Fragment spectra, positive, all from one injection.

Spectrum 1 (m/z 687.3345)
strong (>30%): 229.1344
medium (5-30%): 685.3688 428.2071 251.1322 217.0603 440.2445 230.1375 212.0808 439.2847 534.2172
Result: Ranked ion formulas (unconfirmed): C40H46F3N4OS+, score 0.09. RT = 3.2 min

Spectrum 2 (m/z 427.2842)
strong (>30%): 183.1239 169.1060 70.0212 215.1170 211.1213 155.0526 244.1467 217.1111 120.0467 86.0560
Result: Not annotated. RT = 2.8 min

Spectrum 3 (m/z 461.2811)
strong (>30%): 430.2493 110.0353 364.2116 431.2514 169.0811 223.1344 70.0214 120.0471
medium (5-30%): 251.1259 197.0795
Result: Unassigned. RT = 2.9 min

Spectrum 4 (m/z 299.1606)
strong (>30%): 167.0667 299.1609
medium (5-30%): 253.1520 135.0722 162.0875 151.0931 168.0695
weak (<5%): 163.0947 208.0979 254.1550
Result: Ranked ion formulas (unconfirmed): C14H23N2O5+, score 0.32. RT = 3.4 min

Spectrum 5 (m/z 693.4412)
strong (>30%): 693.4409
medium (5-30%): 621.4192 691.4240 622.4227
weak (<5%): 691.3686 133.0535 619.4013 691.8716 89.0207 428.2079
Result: Tentatively CCCCCCCCCCOCCOCCOCCOCCOCCOCCOCCOCCOCCOCCOCCC(=O)O or a related isomer (C33H66O13, [M+Na]+). RT = 4.6 min

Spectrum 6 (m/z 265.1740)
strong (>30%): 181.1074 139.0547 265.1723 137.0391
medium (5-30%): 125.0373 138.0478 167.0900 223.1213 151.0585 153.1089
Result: Not annotated. RT = 4.1 min

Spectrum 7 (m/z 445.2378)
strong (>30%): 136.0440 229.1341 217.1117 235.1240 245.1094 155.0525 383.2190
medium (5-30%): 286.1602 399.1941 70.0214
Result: Reads as magnesium adduct ion (MgC17H38N2O8Na+). (p = 0.53). RT = 3.4 min

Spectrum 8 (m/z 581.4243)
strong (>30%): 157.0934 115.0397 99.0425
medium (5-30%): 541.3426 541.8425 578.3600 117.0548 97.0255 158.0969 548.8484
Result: Fragments with one fitting formula: 117.0548 C5H9O3+, 115.0397 C5H7O3+. RT = 5.1 min

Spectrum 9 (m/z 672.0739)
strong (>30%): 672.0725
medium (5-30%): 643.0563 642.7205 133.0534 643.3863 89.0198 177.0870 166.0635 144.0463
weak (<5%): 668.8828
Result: No confident match or formula. RT = 5.2 min

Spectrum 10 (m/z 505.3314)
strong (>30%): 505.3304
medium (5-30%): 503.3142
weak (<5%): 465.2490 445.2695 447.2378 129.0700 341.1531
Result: Best ion formula, uncertain: C31H46NaO4+. Another ion of the same compound would help confirm this. RT = 4.0 min

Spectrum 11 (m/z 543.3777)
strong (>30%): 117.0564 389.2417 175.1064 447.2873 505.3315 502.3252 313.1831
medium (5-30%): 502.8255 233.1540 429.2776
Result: No annotation. RT = 5.8 min

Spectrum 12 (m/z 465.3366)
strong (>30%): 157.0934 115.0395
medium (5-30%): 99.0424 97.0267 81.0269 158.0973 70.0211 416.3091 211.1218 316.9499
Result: Fragments with one fitting formula: 115.0395 C5H7O3+. RT = 4.6 min

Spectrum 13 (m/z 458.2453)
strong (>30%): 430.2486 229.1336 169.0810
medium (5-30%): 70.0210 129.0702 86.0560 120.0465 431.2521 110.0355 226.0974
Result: Neutral losses: CO to 430.2486. Fragments with one fitting formula: 129.0702 C10H9+. RT = 3.0 min

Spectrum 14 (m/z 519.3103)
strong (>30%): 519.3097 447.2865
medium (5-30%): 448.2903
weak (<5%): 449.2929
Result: Best ion formula, uncertain: C31H44NaO5+. This scan alone may not settle the call. (p = 0.66). RT = 4.0 min.
Peaks: 519.3097 = C31H44NaO5+ precursor; 447.2865 = C28H40NaO3+ (C3H4O2 lost)

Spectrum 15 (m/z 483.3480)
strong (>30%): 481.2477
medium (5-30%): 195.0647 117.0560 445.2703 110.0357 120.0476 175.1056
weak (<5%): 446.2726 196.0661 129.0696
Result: Best ion formula, uncertain: C31H47O4+. This scan alone may not settle the call. Much of the strong signal is not assigned to this ion. RT = 4.0 min

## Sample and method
Source: Paenibacillus
MS platform: impact HD
Preparation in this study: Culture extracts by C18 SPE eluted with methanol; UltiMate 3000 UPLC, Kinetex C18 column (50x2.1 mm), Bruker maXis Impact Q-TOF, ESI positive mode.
Sample metadata: medium: BHI; treatment: no additive; material: bacterial culture extract; time: 96 h
Dataset: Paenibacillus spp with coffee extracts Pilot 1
